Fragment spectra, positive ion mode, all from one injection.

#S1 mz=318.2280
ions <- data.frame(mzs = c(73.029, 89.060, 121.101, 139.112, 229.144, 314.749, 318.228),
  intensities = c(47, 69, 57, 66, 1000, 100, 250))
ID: Ranked ion formulas (unconfirmed): C16H32NO5+ (74% of fragment height). The first would be C16H31NO5 as [M+H]+. Assuming C16H32NO5+: fragment formulas: 229.144 C12H21O4+, 139.112 C9H15O+, 121.101 C9H13+, 89.060 C4H9O2+, 73.029 C3H5O2+. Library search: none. Retention 163 s.

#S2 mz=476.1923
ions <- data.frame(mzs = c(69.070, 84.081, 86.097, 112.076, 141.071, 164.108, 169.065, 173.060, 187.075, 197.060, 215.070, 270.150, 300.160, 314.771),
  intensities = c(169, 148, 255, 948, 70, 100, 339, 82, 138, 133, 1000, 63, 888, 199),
  label = c("C5H9+", "C5H10N+", "C5H12N+", "C6H10NO+", "C11H9+", "C10H14NO+", "C12H9O+", "C11H9O2+", "C12H11O2+", "C13H9O2+", "C13H11O3+", "C17H20NO2+", "C18H22NO3+", NA))
ID: Ion C24H30NO9+, likely [M+H]+ of C24H29NO9; structure open. Estimated probability 0.85. Retention 203 s.

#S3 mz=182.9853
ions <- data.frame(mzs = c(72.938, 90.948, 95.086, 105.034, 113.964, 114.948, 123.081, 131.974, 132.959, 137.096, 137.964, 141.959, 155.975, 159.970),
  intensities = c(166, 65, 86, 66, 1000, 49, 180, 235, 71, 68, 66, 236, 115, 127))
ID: Likely inorganic or metal-containing ion. Estimated probability 0.80. Retention 291 s.

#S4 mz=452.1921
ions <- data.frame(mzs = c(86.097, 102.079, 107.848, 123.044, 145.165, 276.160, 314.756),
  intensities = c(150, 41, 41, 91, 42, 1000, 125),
  label = c("C5H12N+", NA, NA, "C7H7O2+", NA, "C16H22NO3+", NA))
ID: Best ion formula, uncertain: C22H30NO9+. Estimated probability 0.78. Retention 177 s.

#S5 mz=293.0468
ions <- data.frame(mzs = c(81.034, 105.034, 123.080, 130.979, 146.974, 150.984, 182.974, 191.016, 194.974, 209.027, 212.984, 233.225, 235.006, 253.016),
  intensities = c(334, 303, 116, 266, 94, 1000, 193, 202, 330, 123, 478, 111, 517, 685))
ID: Reads as iron adduct ion (FeC13H17O4+). Estimated probability 0.73. Retention 321 s.

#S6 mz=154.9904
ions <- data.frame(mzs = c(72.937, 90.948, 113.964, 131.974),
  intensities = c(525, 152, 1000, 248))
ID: Likely inorganic or metal-containing ion. Estimated probability 0.80. Retention 242 s.

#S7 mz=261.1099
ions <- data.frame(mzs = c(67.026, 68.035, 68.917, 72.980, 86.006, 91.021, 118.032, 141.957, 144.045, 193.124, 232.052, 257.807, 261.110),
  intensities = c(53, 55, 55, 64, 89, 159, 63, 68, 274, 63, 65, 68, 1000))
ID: Composition C13H18NaO4+; not identified further. This ion alone may not settle the call. Retention 229 s.

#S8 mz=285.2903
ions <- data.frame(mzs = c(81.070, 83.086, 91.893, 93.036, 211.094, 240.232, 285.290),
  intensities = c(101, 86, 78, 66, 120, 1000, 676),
  label = c("C6H9+", "C6H11+", NA, NA, NA, "C15H30NO+ (loss of C2H7N)", "precursor"))
ID: Ion C17H37N2O+, likely [M+H]+ of C17H36N2O; structure open. Estimated probability 0.83. Retention 249 s.
Candidates for C17H36N2O [M+H]+, with the chance of each: 0.16 N-[3-(Dimethylamino)propyl]dodecanamide, CCCCCCCCCCCC(=O)NCCCN(C)C; 0.07 N-[2-(dimethylamino)ethyl]tridecanamide, CCCCCCCCCCCCC(=O)NCCN(C)C; 0.77 none of these

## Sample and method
Organism or sample type: Homo sapiens
Acquired on: Q Exactive
Study design: Untargeted LC-MS/MS profiling of plasma from patients with osteoarthritis. The runs are individual patient samples together with pooled QC and blanks, with no comparison groups.
Clinical group: osteoarthritis
Material: plasma
Title: 05122022 Osteoarthritis plasma
